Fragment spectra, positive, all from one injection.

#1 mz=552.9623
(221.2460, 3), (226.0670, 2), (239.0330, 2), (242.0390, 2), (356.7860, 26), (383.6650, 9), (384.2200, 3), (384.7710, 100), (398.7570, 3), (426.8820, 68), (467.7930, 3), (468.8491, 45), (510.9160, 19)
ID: Likely inorganic or metal-containing ion. (p = 0.65). Retention 2918 s.

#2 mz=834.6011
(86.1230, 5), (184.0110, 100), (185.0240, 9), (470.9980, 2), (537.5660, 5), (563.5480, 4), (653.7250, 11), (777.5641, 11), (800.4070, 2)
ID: Tentative composition C48H85NO8P+. Some main peaks are unassigned, so the spectrum may be mixed. Retention 2918 s.

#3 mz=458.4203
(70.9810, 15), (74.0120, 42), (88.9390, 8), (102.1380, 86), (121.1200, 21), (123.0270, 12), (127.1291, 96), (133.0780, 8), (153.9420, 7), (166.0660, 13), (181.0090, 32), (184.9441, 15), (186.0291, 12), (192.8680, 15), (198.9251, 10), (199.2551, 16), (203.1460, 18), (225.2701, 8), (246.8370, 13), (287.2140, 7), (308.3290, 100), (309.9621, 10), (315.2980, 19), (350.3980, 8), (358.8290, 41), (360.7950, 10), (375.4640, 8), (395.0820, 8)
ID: Tentative composition C27H56NO4+. Some main peaks are unassigned, so the spectrum may be mixed. Retention 2919 s.

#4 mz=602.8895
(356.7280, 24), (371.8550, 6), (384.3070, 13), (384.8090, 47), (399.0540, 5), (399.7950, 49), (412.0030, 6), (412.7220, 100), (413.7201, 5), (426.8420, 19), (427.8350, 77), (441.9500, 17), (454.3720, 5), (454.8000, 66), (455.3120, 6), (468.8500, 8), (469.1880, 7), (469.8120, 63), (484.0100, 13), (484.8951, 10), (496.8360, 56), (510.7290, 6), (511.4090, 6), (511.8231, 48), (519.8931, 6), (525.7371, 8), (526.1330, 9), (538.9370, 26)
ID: Likely inorganic or metal-containing ion. (p = 0.65). Retention 2919 s.

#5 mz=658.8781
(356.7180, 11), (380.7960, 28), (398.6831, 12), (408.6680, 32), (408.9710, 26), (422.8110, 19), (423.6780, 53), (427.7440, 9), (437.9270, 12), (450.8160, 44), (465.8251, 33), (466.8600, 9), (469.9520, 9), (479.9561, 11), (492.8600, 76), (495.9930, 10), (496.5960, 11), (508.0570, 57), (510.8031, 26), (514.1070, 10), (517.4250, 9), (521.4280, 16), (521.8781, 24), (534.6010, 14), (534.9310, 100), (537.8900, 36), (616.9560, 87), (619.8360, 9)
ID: Likely inorganic or metal-containing ion. (p = 0.65). Retention 2919 s.

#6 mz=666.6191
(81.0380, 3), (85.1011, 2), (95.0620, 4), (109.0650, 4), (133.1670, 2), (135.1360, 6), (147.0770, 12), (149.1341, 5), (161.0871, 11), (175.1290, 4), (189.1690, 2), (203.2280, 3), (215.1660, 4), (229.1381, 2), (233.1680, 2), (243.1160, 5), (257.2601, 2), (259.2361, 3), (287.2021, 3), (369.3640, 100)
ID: Tentative composition C45H80NO2+. A better scan would help confirm this. Some main peaks are unassigned, so the spectrum may be mixed. Retention 2919 s.

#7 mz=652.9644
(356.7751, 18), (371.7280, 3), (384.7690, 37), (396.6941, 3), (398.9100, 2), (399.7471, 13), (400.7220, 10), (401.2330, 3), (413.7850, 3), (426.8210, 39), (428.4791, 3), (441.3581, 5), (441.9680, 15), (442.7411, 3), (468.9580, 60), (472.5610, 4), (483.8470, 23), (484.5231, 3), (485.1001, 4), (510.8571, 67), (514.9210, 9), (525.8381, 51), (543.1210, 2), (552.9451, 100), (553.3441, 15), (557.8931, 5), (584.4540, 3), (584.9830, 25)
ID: Likely inorganic or metal-containing ion. (p = 0.65). Retention 2919 s.

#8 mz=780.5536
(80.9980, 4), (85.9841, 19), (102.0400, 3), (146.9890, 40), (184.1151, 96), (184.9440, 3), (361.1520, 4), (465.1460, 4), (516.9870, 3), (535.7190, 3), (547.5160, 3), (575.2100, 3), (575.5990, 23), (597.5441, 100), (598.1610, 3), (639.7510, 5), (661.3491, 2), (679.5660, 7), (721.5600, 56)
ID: Tentative composition C44H79NO8P+. Retention 2919 s.

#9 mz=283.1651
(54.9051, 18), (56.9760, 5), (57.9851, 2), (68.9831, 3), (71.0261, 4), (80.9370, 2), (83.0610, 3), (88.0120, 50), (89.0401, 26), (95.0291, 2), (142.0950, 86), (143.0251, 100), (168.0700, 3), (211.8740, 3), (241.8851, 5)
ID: Tentative composition C14H23N2O4+. A better scan would help confirm this. Retention 2919 s.

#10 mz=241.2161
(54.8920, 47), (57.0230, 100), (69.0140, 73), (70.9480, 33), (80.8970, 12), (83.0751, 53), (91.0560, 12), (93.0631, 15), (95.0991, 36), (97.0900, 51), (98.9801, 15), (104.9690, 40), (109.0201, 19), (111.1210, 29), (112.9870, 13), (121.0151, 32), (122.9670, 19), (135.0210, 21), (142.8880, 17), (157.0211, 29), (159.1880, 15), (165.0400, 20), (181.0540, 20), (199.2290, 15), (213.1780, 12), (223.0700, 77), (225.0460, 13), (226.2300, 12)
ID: Tentative composition C15H29O2+. A better scan would help confirm this. Some main peaks are unassigned, so the spectrum may be mixed. Retention 2919 s.

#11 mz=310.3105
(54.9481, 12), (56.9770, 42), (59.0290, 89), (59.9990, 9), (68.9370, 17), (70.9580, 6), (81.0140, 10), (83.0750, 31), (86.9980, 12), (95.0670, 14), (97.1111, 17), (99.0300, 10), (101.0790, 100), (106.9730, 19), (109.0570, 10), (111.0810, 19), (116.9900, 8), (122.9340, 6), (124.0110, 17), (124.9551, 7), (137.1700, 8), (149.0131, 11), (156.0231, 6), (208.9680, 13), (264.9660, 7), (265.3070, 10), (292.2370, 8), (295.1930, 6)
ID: Tentative composition C20H40NO+. Some main peaks are unassigned, so the spectrum may be mixed. Retention 2919 s.

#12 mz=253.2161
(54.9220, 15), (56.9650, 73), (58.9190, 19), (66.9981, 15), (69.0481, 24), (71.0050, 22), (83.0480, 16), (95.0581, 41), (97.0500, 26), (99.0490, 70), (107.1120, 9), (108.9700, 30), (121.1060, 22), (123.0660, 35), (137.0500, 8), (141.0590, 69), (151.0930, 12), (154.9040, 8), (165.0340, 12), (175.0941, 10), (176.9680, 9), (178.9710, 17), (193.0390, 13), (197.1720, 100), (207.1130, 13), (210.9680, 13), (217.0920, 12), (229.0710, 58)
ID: Unassigned. Retention 2919 s.

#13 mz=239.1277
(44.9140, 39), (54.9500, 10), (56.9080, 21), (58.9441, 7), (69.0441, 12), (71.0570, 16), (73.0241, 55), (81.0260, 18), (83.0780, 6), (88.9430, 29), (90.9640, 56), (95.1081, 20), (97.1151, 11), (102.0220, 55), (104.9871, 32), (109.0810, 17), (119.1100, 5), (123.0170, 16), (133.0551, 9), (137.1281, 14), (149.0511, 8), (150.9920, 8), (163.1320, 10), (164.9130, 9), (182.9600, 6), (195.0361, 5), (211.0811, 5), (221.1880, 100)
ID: No confident match or formula. Retention 2919 s.

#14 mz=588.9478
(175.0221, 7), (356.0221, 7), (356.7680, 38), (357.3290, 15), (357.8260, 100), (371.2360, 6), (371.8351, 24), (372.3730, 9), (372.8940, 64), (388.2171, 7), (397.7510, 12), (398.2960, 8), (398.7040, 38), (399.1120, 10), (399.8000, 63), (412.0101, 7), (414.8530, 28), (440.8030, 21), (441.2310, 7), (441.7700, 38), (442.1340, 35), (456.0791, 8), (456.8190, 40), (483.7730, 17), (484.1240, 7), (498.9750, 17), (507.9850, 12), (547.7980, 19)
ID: Likely inorganic or metal-containing ion. (p = 0.65). Retention 2919 s.

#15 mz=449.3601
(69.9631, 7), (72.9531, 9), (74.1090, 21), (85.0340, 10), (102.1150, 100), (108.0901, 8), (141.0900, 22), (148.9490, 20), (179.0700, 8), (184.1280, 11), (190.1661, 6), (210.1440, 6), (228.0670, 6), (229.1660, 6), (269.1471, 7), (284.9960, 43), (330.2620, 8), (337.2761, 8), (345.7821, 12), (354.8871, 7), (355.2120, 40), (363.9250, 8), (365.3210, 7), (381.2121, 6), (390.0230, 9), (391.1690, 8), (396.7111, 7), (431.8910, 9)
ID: Ion formula C26H50NaO4+; adduct and structure open. Another ion of the same compound would help confirm this. Some main peaks are unassigned, so the spectrum may be mixed. Retention 2919 s.

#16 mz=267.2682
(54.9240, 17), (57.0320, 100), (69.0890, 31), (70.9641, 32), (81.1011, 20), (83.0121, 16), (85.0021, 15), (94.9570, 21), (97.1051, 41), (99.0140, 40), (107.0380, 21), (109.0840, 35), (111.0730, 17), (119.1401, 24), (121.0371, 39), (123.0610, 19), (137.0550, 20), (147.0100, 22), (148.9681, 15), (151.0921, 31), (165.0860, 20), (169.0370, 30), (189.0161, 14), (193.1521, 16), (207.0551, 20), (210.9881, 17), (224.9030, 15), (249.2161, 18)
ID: No annotation. Retention 2920 s.

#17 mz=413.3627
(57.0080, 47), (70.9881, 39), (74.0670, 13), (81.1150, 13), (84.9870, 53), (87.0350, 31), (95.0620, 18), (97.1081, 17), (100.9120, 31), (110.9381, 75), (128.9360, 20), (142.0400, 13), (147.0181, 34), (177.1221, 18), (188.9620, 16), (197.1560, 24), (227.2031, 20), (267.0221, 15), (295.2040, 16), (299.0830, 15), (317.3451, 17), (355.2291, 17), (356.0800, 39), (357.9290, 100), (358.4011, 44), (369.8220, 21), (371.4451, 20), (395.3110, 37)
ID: Tentative composition C25H49O4+. A better scan would help confirm this. Some main peaks are unassigned, so the spectrum may be mixed. Retention 2920 s.

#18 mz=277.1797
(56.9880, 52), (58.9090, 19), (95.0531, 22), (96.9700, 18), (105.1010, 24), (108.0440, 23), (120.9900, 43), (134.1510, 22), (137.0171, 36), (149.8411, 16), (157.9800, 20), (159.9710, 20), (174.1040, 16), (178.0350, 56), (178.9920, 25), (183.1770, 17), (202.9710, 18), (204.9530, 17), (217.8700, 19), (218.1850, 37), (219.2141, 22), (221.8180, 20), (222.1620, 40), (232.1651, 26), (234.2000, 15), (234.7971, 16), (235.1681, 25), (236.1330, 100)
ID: Mass differences fit C2H2O to 235.1681. Retention 2920 s.

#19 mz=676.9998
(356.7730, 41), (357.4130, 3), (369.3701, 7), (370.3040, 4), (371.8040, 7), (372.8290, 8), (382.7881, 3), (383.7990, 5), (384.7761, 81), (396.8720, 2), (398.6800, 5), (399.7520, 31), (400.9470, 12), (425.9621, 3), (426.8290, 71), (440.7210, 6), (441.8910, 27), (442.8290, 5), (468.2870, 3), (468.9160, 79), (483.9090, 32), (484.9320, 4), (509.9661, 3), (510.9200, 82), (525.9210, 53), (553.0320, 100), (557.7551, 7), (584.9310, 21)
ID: Likely inorganic or metal-containing ion. (p = 0.65). Retention 2921 s.

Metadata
Organism: Homo sapiens
Mass spectrometer: Orbitrap Eclipse
Material: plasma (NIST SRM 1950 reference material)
Method: MS/MS in quadrupole linear ion trap
Project: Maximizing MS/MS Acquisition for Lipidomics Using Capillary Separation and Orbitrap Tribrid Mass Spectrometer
